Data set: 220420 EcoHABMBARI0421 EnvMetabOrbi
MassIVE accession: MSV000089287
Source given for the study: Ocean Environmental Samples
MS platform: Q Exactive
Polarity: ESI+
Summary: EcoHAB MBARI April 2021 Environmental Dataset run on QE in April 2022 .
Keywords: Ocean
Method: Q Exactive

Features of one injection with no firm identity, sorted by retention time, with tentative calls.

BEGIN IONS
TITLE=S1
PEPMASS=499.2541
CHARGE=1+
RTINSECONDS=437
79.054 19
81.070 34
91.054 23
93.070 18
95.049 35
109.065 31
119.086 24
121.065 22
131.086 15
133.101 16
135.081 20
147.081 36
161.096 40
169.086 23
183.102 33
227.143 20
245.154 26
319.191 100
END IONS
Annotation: Likely formula C25H38O10 ([M+H]+, ion C25H39O10+).
Fragment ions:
- 319.191: C19H27O4+
- 245.154: C16H21O2+
- 227.143: C16H19O+
- 183.102: C10H15O3+
- 169.086: C9H13O3+
- 161.096: C11H13O+
- 147.081: C10H11O+
- 135.081: C9H11O+
- 133.101: C10H13+
- 131.086: C10H11+
- 121.065: C8H9O+
- 119.086: C9H11+
- 109.065: C7H9O+
- 95.049: C6H7O+
- 93.070: C7H9+
- 91.054: C7H7+
- 81.070: C6H9+
- 79.054: C6H7+

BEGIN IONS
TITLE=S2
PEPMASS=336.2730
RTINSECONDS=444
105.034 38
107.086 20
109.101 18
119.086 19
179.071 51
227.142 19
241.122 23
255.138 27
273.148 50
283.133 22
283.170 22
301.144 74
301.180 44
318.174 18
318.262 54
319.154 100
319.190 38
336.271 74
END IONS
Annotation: Tentative composition C20H35N2O2+. What was isolated is the M+1 isotope of that ion.

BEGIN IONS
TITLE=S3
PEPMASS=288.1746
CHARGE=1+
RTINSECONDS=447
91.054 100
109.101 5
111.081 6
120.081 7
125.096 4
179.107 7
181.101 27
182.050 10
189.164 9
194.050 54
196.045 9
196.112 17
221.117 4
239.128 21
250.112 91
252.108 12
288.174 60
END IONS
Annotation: [M+H]+ of C21H21N; best candidate, uncertain: Tribenzylamine, c1ccc(CN(Cc2ccccc2)Cc2ccccc2)cc1.

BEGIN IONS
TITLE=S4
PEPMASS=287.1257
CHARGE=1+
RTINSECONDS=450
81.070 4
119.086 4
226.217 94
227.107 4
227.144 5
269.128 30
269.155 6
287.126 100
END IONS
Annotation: The ion is C15H20NaO4+. This ion alone may not settle the call.

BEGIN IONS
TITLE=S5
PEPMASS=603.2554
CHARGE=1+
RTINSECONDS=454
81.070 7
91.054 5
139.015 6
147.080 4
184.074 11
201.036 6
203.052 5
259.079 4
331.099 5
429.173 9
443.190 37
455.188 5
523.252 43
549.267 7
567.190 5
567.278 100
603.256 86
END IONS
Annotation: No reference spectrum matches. Formula: undetermined. Precursor loses HCl to 567.278. Fragments with one fitting formula: 91.054 C7H7+, 81.070 C6H9+.

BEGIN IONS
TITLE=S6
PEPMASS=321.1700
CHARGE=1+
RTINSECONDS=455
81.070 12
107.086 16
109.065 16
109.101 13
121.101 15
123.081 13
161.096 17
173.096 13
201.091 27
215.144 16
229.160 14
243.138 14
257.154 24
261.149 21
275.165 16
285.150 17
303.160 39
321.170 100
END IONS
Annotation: Likely formula C18H24O5 ([M+H]+, ion C18H25O5+).
Fragment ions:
- 321.170: C18H25O5+ precursor
- 303.160: C18H23O4+ (loss of H2O)
- 285.150: C18H21O3+ (loss of 2 H2O)
- 275.165: C17H23O3+ (loss of CH2O2)
- 261.149: C16H21O3+ (loss of C2H4O2)
- 257.154: C17H21O2+ (loss of CH2O2 + H2O)
- 243.138: C16H19O2+ (loss of C2H6O3)
- 229.160: C16H21O+ (loss of C2H4O4)
- 215.144: C15H19O+
- 201.091: C13H13O2+
- 173.096: C12H13O+
- 161.096: C11H13O+
- 123.081: C8H11O+
- 121.101: C9H13+
- 109.101: C8H13+
- 109.065: C7H9O+
- 107.086: C8H11+
- 81.070: C6H9+

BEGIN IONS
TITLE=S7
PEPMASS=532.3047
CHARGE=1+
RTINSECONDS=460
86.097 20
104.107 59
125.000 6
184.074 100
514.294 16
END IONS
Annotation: Likely the lipid PC 18:3 (C26H46NO8P, [M+H]+).
Fragment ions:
- 514.294: C26H45NO7P+ (loss of H2O)
- 184.074: C5H15NO4P+
- 125.000: C2H6O4P+
- 104.107: C5H14NO+
- 86.097: C5H12N+

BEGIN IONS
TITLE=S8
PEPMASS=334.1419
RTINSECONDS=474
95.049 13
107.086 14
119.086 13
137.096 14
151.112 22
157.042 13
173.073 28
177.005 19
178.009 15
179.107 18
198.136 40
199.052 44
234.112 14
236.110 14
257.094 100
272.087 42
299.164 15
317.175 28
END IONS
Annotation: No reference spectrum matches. Formula: undetermined. Fragments with one fitting formula: 151.112 C10H15O+, 137.096 C9H13O+, 119.086 C9H11+, 107.086 C8H11+, 95.049 C6H7O+.

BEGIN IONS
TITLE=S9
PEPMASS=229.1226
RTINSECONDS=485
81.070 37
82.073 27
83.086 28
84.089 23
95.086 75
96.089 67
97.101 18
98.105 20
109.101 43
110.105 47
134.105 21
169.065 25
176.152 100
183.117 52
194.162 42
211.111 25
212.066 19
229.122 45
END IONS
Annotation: Likely formula C15H16O2 ([M+H]+, ion C15H17O2+).

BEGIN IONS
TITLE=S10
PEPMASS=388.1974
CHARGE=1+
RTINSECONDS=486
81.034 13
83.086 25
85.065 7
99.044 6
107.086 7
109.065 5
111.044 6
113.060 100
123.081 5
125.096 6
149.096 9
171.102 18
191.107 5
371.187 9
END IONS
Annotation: Tentative composition C18H30NO8+.
Fragment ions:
- 191.107: C12H15O2+
- 171.102: C9H15O3+
- 149.096: C10H13O+
- 125.096: C8H13O+
- 123.081: C8H11O+
- 113.060: C6H9O2+
- 111.044: C6H7O2+
- 109.065: C7H9O+
- 107.086: C8H11+
- 99.044: C5H7O2+
- 85.065: C5H9O+
- 83.086: C6H11+
- 81.034: C5H5O+

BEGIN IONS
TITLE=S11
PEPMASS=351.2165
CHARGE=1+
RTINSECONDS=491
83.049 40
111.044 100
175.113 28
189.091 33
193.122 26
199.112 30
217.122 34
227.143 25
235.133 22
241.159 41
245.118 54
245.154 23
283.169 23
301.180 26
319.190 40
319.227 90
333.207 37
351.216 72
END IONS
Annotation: Likely formula C20H30O5 ([M+H]+, ion C20H31O5+).
Fragment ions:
- 351.216: C20H31O5+ precursor
- 333.207: C20H29O4+ (loss of H2O)
- 319.190: C19H27O4+ (loss of CH4O)
- 301.180: C19H25O3+ (loss of CH6O2)
- 283.169: C19H23O2+ (loss of CH8O3)
- 245.154: C16H21O2+
- 241.159: C17H21O+
- 235.133: C14H19O3+
- 217.122: C14H17O2+
- 193.122: C12H17O2+
- 189.091: C12H13O2+
- 175.113: C12H15O+
- 111.044: C6H7O2+
- 83.049: C5H7O+

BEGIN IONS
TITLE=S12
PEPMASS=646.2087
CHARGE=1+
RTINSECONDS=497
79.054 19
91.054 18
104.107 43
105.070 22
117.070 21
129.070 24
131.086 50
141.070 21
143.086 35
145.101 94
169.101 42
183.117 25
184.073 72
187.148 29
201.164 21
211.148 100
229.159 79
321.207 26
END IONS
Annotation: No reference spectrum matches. Candidate ion formulas, none certain: C38H32NO9+ 0.15. Fragments with one fitting formula: 169.101 C13H13+, 145.101 C11H13+, 143.086 C11H11+, 141.070 C11H9+, 131.086 C10H11+, 129.070 C10H9+, 117.070 C9H9+, 105.070 C8H9+, 104.107 C5H14NO+, 91.054 C7H7+, 79.054 C6H7+.

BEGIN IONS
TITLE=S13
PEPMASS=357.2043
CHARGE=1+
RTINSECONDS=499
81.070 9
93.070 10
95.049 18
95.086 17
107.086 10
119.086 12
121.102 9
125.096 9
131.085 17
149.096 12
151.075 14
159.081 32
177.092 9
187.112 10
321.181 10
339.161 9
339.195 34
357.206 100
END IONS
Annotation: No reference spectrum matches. Formula: undetermined. Fragments with one fitting formula: 149.096 C10H13O+, 131.085 C10H11+, 125.096 C8H13O+, 121.102 C9H13+, 119.086 C9H11+, 107.086 C8H11+, 95.086 C7H11+, 95.049 C6H7O+, 93.070 C7H9+, 81.070 C6H9+.

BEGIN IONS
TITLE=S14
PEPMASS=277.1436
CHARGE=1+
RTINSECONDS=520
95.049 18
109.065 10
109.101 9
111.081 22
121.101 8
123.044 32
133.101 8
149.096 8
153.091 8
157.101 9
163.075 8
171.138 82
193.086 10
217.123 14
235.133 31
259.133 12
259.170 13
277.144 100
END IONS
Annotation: The ion is C16H21O4+.
Fragment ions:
- 277.144: C16H21O4+ precursor
- 259.133: C16H19O3+ (loss of H2O)
- 235.133: C14H19O3+ (loss of C2H2O)
- 217.123: C14H17O2+ (loss of C2H4O2)
- 193.086: C11H13O3+ (loss of C5H8O)
- 163.075: C10H11O2+
- 157.101: C12H13+
- 153.091: C9H13O2+
- 149.096: C10H13O+
- 133.101: C10H13+
- 123.044: C7H7O2+
- 121.101: C9H13+
- 111.081: C7H11O+
- 109.101: C8H13+
- 109.065: C7H9O+
- 95.049: C6H7O+

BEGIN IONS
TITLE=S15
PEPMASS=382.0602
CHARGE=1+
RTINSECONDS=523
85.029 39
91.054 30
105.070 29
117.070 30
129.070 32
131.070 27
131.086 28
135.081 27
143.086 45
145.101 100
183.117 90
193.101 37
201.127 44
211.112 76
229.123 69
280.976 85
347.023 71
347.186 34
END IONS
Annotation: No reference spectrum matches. Candidate ion formulas, none certain: C16H14ClFN3O5+ 0.28. Precursor loses H2O + NH3 to 347.023. Fragments with one fitting formula: 145.101 C11H13+, 143.086 C11H11+, 135.081 C9H11O+, 131.086 C10H11+, 131.070 C6H11O3+, 129.070 C10H9+, 117.070 C9H9+, 105.070 C8H9+, 91.054 C7H7+, 85.029 C4H5O2+.
